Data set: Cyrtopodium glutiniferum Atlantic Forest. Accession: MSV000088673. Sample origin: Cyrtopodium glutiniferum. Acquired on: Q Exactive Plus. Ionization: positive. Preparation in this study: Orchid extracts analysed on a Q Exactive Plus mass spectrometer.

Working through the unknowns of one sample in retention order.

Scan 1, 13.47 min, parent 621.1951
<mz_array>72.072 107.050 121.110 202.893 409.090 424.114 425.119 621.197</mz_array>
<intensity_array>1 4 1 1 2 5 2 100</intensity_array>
<assignment>"" "C7H7O+" "" "" "" "C21H21NaO8+•" "" "C31H34NaO12+ precursor"</assignment>
Assignment: Ion formula probably C31H34NaO12+. This scan alone may not settle the call. (p = 0.79)

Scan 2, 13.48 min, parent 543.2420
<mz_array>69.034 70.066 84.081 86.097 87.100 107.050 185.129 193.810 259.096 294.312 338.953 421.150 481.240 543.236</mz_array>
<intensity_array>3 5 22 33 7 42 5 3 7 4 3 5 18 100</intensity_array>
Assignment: Small ions: 107.050 C7H7O+, 86.097 C5H12N+, 84.081 C5H10N+, 69.034 C4H5O+. Possible markers: 86.097 (leucine or isoleucine immonium), 84.081 (lysine or pipecolate immonium).

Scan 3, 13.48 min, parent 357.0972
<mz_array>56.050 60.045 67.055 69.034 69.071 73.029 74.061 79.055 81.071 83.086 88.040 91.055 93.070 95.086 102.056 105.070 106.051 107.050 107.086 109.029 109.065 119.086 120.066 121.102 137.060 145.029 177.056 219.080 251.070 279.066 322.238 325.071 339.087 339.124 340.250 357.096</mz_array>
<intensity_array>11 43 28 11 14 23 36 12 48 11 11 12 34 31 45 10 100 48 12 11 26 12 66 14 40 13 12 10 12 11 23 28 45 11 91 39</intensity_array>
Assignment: Mass differences fit H2O to 339.087, CH4O to 325.071. Small ions: 137.060 C8H9O2+, 121.102 C9H13+, 120.066 C4H10NO3+, 119.086 C9H11+, 109.065 C7H9O+, 109.029 C6H5O2+, 107.086 C8H11+, 107.050 C7H7O+, 106.051 C3H8NO3+, 105.070 C8H9+, 102.056 C4H8NO2+, 95.086 C7H11+, 93.070 C7H9+, 91.055 C7H7+, 88.040 C3H6NO2+, 83.086 C6H11+, 81.071 C6H9+, 79.055 C6H7+, 74.061 C3H8NO+, 73.029 C3H5O2+, 69.071 C5H9+, 69.034 C4H5O+, 67.055 C5H7+, 56.050 C3H6N+.
